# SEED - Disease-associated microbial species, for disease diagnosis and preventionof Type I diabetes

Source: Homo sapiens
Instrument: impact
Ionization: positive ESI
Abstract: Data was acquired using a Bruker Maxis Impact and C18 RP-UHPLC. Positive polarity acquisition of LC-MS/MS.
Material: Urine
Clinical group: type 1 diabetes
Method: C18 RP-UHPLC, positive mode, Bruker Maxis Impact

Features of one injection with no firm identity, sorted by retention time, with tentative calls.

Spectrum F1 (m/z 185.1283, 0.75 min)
70.065 Th, 4 [C4H8N+ pyrrolinium (proline/pyrrolidine immonium)]; 84.960 Th, 11; 98.061 Th, 64 [C5H8NO+ loss of C4H9NO]; 98.987 Th, 6; 125.107 Th, 4 [C7H13N2+ loss of C2H4O2]; 126.091 Th, 100 [C7H12NO+ (piece *CCCN1CCCC1=O)]; 127.095 Th, 4; 141.025 Th, 5; 142.986 Th, 4; 156.976 Th, 7; 174.983 Th, 18
Result: [M+H]+ of C9H16N2O2, probably N-[3-(2-oxopyrrolidin-1-yl)propyl]acetamide, CC(=O)NCCCN1CCCC1=O. Estimated probability 0.73.
Possible structures for C9H16N2O2 [M+H]+ (probability): N-[3-(2-oxopyrrolidin-1-yl)propyl]acetamide, CC(=O)NCCCN1CCCC1=O, p=73%; none of these, p=27%

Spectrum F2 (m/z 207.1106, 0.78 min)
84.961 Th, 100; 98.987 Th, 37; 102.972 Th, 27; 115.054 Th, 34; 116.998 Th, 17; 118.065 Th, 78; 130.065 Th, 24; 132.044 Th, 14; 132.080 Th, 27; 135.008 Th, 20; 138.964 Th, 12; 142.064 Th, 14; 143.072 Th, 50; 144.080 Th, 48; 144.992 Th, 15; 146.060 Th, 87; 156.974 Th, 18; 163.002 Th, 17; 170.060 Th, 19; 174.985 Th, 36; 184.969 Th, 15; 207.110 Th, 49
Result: Best ion formula, uncertain: C9H16N2NaO2+. Another ion of the same compound would help confirm this. Much of the strong signal is not assigned to this ion.

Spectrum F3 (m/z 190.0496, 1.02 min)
84.959 Th, 5; 89.038 Th, 10 [C7H5+]; 116.050 Th, 30 [C8H6N+ loss of C2H2O3]; 118.065 Th, 15 [C8H8N+ loss of C2O3]; 119.028 Th, 7; 137.039 Th, 6; 142.066 Th, 7; 143.070 Th, 7; 144.044 Th, 29 [C9H6NO+ loss of CH2O2]; 146.060 Th, 4 [C9H8NO+ loss of CO2]; 162.054 Th, 100 [C9H8NO2+ loss of CO]; 163.056 Th, 6
Result: [M+H]+ of C10H7NO3, probably Kynurenic acid, O=C(O)c1cc(=O)c2ccccc2[nH]1. Estimated probability 0.76.
Possible structures for C10H7NO3 [M+H]+ (probability): Kynurenic acid, O=C(O)c1cc(=O)c2ccccc2[nH]1, p=76%; 8-hydroxy-2-quinolinecarboxylic acid, O=C(O)c1ccc2cccc(O)c2n1, p=5%; none of these, p=19%

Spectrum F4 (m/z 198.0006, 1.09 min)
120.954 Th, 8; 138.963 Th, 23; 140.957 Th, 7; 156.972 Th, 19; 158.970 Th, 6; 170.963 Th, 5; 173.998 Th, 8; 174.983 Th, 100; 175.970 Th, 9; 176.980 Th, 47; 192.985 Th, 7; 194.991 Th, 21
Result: Reads as inorganic or metal-containing ion. Estimated probability 0.80.

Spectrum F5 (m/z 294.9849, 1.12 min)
136.062 Th, 100 [C4H10NO4+]; 158.928 Th, 7; 215.957 Th, 5 [C4H5NNaO4P2+ loss of CH5NO3]; 232.932 Th, 4; 233.968 Th, 17 [C4H7NNaO5P2+ loss of CH3NO2]; 234.953 Th, 6 [C4H6NaO6P2+ loss of CH4N2O]; 240.952 Th, 4; 250.940 Th, 8; 258.964 Th, 49; 259.961 Th, 4; 276.975 Th, 15 [C5H8N2NaO6P2+ loss of H2O]
Result: [M+Na]+ of C5H10N2O7P2; best candidate, uncertain: Zoledronate, O=P(O)(O)C(O)(Cn1ccnc1)P(=O)(O)O. Estimated probability 0.67.
Possible structures for C5H10N2O7P2 [M+Na]+ (probability): Zoledronate, O=P(O)(O)C(O)(Cn1ccnc1)P(=O)(O)O, p=67%; none of these, p=33%

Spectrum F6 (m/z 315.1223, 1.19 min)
84.960 Th, 7; 85.027 Th, 10 [C4H5O2+]; 98.988 Th, 6; 105.035 Th, 31 [C7H5O+]; 136.930 Th, 8; 149.060 Th, 100 [C9H9O2+]; 150.058 Th, 6; 153.020 Th, 7; 153.058 Th, 6; 155.071 Th, 8 [C8H11O3+]; 158.928 Th, 7; 171.033 Th, 7; 186.922 Th, 8; 213.005 Th, 6; 214.915 Th, 7; 215.021 Th, 10; 230.929 Th, 6; 232.928 Th, 8; 233.034 Th, 6; 276.905 Th, 7; 294.917 Th, 19; 312.931 Th, 12
Result: [M+H]+ of C18H18O5; best candidate, uncertain: Diethylene glycol dibenzoate, O=C(OCCOCCOC(=O)c1ccccc1)c1ccccc1. Estimated probability 0.61.
Possible structures for C18H18O5 [M+H]+ (probability): Diethylene glycol dibenzoate, O=C(OCCOCCOC(=O)c1ccccc1)c1ccccc1, p=61%; none of these, p=39%

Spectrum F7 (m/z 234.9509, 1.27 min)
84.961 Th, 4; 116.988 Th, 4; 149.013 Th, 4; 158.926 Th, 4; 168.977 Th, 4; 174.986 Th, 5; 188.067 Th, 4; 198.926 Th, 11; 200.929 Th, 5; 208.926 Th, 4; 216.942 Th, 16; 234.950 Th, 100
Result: Reads as inorganic or metal-containing ion. Estimated probability 0.80.

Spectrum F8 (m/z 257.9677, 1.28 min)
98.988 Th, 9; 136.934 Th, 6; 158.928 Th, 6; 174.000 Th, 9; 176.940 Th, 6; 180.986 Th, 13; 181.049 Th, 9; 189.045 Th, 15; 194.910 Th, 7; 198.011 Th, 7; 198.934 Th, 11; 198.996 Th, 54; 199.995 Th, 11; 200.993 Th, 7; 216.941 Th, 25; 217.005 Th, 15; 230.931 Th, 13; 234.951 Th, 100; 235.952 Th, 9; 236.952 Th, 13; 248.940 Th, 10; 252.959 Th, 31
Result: Reads as inorganic or metal-containing ion. Estimated probability 0.80.

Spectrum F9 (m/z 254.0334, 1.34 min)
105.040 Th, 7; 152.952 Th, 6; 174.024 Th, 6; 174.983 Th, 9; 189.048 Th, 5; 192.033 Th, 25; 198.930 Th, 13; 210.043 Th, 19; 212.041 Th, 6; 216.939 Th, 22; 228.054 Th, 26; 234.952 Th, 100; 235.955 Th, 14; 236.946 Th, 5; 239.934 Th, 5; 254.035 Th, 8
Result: Reads as inorganic or metal-containing ion. Estimated probability 0.80.

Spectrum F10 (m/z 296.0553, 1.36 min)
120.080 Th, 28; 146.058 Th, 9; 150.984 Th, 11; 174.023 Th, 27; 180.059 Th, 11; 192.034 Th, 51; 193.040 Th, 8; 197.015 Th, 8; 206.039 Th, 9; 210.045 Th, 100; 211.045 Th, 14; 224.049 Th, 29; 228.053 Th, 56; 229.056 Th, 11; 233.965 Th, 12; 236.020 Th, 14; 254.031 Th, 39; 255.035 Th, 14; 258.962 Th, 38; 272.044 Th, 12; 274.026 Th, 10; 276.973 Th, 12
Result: Probably not a sample metabolite as such: calcium adduct ion, CaC10H14N3O5+. Estimated probability 0.51.

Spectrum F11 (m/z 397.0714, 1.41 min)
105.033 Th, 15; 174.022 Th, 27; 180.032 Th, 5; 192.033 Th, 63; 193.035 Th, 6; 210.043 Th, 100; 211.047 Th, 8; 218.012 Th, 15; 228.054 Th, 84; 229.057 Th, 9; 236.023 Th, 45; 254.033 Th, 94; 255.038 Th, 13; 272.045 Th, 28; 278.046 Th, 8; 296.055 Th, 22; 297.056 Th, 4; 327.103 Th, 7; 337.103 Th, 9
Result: Ranked ion formulas (unconfirmed): C16H17N2O8S+ (score 0.18, explains 97%). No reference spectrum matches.

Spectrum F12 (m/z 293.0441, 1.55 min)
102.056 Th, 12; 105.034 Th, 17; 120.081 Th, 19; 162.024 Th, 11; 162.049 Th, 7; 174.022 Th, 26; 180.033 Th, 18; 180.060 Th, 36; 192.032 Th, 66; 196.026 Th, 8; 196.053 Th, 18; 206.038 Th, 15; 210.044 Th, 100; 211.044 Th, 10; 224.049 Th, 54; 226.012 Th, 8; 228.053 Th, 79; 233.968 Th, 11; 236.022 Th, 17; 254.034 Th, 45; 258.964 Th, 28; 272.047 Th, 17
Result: Fragments with one fitting formula: 102.056 C4H8NO2+. No formula scored well. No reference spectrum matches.

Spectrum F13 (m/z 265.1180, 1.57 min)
84.045 Th, 44 [C4H6NO+]; 84.961 Th, 5; 91.055 Th, 47 [C7H7+ benzyl/tropylium]; 98.987 Th, 10; 105.034 Th, 11 [C7H5O+]; 129.066 Th, 8 [C5H9N2O2+]; 130.050 Th, 100 [C5H8NO3+ (piece *C(CCC(N)=O)C(=O)O)]; 131.053 Th, 5; 136.076 Th, 11 [C8H10NO+ (piece *NC(=O)Cc1ccccc1)]; 144.992 Th, 13; 147.076 Th, 9 [C5H11N2O3+ (piece *NC(CCC(N)=O)C(=O)O)]; 163.002 Th, 15; 174.023 Th, 8; 180.060 Th, 8; 181.014 Th, 6; 192.032 Th, 19; 196.056 Th, 13; 198.048 Th, 21; 210.044 Th, 29; 224.050 Th, 5; 228.055 Th, 19; 254.033 Th, 6
Result: [M+H]+ of C13H16N2O4, probably Phenylacetylglutamine, NC(=O)CCC(NC(=O)Cc1ccccc1)C(=O)O. Estimated probability 0.77.
Possible structures for C13H16N2O4 [M+H]+ (probability): Phenylacetylglutamine, NC(=O)CCC(NC(=O)Cc1ccccc1)C(=O)O, p=77%; none of these, p=23%

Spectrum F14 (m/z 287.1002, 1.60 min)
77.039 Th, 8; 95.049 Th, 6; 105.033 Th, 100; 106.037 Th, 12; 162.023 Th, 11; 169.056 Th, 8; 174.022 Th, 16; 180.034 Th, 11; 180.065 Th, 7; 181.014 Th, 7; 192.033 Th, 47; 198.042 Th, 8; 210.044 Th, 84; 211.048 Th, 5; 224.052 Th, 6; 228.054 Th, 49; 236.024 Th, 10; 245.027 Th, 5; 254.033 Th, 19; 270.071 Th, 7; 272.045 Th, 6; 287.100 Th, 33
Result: Phenylacetylglutamine, NC(=O)CCC(NC(=O)Cc1ccccc1)C(=O)O; C13H16N2O4, [M+Na]+. No standard was run. Much of the strong signal is not assigned to this ion.

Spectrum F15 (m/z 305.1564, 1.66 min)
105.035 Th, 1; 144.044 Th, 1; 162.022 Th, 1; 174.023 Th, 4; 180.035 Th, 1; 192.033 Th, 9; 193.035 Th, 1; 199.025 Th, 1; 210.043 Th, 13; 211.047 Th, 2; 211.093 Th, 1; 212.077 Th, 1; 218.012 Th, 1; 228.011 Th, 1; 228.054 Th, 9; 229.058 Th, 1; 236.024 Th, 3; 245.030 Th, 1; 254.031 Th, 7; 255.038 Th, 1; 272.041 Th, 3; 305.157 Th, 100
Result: Composition C12H26NaO7+; not identified further. Another ion of the same compound would help confirm this.

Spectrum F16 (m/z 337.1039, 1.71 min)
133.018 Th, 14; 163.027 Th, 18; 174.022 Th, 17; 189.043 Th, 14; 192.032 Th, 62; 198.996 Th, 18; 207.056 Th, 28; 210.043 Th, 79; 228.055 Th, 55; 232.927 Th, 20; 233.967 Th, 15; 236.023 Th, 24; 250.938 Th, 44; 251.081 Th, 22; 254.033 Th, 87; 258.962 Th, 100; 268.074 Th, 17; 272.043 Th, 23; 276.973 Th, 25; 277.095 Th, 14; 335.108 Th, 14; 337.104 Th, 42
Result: Best ion formula, uncertain: C15H22KO6+. Another ion of the same compound would help confirm this.

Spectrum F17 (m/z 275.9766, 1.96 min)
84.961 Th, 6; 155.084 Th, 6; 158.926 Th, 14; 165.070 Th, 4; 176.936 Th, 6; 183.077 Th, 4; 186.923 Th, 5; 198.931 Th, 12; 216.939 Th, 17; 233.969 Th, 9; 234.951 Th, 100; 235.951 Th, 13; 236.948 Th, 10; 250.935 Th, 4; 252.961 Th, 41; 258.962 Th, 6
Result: Reads as inorganic or metal-containing ion. Estimated probability 0.80.

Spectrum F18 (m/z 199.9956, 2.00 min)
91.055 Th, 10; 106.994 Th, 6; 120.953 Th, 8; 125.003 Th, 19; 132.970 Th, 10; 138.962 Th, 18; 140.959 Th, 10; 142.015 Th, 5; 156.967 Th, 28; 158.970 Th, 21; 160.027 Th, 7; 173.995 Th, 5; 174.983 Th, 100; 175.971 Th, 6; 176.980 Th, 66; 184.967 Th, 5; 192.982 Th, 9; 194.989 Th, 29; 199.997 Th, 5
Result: Reads as inorganic or metal-containing ion. Estimated probability 0.80.

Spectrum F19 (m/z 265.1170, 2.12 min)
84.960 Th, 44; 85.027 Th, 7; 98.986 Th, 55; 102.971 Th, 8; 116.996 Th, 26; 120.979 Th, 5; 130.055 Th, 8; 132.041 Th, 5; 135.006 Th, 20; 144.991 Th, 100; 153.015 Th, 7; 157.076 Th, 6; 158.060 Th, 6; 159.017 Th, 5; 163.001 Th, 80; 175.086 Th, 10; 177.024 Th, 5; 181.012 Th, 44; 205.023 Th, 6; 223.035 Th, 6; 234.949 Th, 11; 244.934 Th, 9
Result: Best ion formula, uncertain: C13H17N2O4+. Much of the strong signal is not assigned to this ion.

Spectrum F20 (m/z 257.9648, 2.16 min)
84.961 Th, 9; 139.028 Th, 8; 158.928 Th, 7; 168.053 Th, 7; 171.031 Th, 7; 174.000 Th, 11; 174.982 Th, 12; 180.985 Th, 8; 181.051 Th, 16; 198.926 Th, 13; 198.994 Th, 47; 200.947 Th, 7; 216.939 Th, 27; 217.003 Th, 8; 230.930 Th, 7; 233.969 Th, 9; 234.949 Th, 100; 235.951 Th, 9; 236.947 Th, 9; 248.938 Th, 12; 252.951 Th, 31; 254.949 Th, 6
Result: Reads as inorganic or metal-containing ion. Estimated probability 0.80.

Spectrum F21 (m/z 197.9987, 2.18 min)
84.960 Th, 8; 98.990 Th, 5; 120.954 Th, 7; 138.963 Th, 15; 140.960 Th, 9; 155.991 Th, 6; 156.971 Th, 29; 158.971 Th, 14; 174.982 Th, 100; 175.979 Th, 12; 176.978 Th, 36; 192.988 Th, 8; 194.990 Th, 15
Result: Reads as inorganic or metal-containing ion. Estimated probability 0.80.

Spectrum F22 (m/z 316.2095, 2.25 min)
84.960 Th, 12; 89.059 Th, 25 [C4H9O2+]; 98.987 Th, 8; 102.090 Th, 55 [C5H12NO+]; 103.038 Th, 35 [C4H7O3+]; 105.032 Th, 30 [C7H5O+]; 115.039 Th, 11 [C5H7O3+]; 123.114 Th, 12; 128.108 Th, 17 [C7H14NO+]; 133.087 Th, 8 [C6H13O3+]; 149.059 Th, 100 [C9H9O2+]; 150.061 Th, 13; 158.926 Th, 9; 159.018 Th, 10; 162.042 Th, 10; 214.918 Th, 11; 230.929 Th, 8; 232.927 Th, 12; 248.935 Th, 10; 250.934 Th, 11; 261.129 Th, 83; 316.210 Th, 14 [C16H30NO5+ (precursor)]
Result: Best ion formula, uncertain: C16H30NO5+. This scan alone may not settle the call. Estimated probability 0.81.
